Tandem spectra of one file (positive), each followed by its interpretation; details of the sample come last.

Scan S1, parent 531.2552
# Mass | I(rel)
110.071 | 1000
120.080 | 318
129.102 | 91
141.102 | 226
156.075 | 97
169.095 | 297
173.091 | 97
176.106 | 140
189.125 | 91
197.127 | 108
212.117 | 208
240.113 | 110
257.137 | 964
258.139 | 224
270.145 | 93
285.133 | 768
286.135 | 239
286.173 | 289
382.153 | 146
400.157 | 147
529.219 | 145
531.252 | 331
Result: Candidate ion formulas, none certain: C24H39N2O11+ 0.15. Elutes at 3.6 min.

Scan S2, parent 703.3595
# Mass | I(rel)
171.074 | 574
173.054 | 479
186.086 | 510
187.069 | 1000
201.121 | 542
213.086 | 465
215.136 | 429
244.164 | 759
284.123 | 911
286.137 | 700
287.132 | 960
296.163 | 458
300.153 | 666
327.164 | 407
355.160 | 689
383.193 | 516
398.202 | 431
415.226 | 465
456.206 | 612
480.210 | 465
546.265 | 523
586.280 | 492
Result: C29H51N8O12+; most likely C29H50N8O12 as [M+H]+. No structure assigned. This scan alone may not settle the call. Confidence 0.88. Elutes at 3.6 min.
Assigned peaks: 244.164 = C11H22N3O3+ | 186.086 = C7H12N3O3+

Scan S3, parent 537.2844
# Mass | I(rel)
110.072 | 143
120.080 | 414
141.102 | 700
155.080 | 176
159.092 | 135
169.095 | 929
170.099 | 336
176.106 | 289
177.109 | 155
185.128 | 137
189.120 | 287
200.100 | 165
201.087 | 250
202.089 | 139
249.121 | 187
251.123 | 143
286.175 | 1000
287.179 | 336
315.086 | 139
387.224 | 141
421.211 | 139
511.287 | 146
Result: Unassigned. Elutes at 3.6 min.

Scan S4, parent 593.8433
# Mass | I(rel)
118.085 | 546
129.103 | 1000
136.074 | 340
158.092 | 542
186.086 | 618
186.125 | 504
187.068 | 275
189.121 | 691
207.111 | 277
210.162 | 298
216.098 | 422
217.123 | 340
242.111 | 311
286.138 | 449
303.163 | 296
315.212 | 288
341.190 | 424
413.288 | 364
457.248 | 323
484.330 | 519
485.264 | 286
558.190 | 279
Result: Low-mass fragments fit 118.085 C5H12NO2+. Elutes at 3.3 min.

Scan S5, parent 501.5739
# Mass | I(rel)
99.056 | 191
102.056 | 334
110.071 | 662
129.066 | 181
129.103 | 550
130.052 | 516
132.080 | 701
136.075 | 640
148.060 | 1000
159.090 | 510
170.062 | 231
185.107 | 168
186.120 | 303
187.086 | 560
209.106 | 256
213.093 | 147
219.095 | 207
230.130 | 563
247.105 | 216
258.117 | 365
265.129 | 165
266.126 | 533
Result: Low-mass fragments fit 102.056 C4H8NO2+, 99.056 C4H7N2O+. Elutes at 3.3 min.

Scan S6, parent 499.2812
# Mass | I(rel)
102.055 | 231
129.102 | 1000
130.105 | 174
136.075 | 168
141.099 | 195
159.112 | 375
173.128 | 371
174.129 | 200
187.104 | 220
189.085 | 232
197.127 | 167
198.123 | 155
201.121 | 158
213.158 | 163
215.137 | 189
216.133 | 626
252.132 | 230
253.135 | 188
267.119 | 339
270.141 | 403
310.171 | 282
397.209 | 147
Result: Low-mass fragments fit 102.055 C4H8NO2+. Elutes at 3.5 min.

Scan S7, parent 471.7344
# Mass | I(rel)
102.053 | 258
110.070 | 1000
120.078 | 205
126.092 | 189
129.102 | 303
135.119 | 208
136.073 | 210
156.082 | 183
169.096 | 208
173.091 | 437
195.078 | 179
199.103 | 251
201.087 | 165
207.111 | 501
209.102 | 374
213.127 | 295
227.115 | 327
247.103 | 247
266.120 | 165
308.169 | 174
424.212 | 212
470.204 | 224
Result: Low-mass fragments fit 126.092 C7H12NO+, 102.053 C4H8NO2+. Elutes at 3.5 min.

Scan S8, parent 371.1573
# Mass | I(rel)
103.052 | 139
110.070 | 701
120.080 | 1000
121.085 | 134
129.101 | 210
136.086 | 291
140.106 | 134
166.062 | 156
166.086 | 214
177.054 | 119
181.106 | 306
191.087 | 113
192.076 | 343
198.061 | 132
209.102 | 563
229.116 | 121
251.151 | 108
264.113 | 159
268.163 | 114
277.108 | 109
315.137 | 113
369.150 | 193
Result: Tentative composition C18H24N2NaO5+. This ion alone may not settle the call. Confidence 0.68. Elutes at 3.5 min.
Assigned peaks: 277.108 = C15H17O5+ (C3H7N2Na lost) | 191.087 = C15H11+ | 181.106 = C7H17O5+ | 166.086 = C9H12NO2+ | 166.062 = C10H9NNa+ | 129.101 = C6H13N2O+

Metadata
Organism: Homo sapiens
Mass spectrometer: maXis
Study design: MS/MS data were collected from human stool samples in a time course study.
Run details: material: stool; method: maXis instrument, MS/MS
Data set: Human Stool Study from Human Stool
Tags: Human, Time Course, Stool
